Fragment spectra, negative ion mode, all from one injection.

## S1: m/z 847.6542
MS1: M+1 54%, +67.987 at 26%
strong (>30%): 787.6301 [C44H88N2O7P-]
medium (5-30%): 168.0418 [C4H11NO4P-] 291.2653 556.9269 643.1796 669.5669 681.3900
weak (<5%): 196.9725
ID: Likely the lipid SM 40:1;O3 (C45H91N2O7P, [M+HCOO]-). This scan alone may not settle the call. (p = 0.73). It comes off at 7.8 min. Energy setting: 35.

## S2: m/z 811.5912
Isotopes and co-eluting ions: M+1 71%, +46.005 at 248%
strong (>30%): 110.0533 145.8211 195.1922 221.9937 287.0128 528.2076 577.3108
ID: Ion formula probably C43H85N2NaO8P-. This ion alone may not settle the call. Much of the strong signal is not assigned to this ion. It comes off at 7.9 min. Energy setting: 35.

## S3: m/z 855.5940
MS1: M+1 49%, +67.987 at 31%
strong (>30%): 787.6060 855.5926 [C49H84NaO10- precursor]
medium (5-30%): 125.0965 [C8H13O-] 134.0455 134.8818 175.0493 187.0962 212.8246 245.9097 279.2311 281.2470 414.0538 443.8413 444.8704 525.3783 545.3439 795.6250
weak (<5%): 102.8853
ID: Ion formula probably C49H84NaO10-. It comes off at 7.8 min. Energy setting: 35.

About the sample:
Organism: Homo sapiens
Instrument: Obitrap ID-X Tribrid
Study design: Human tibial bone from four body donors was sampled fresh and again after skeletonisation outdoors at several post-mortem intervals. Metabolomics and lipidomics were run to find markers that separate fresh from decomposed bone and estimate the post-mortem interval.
Material: tibial bone
Method: HILIC, negative ESI, metabolomics
Decomposition stage: Fresh
Clinical group: deceased body donor
Time: 2-10 days (fresh, pre-placement)
Data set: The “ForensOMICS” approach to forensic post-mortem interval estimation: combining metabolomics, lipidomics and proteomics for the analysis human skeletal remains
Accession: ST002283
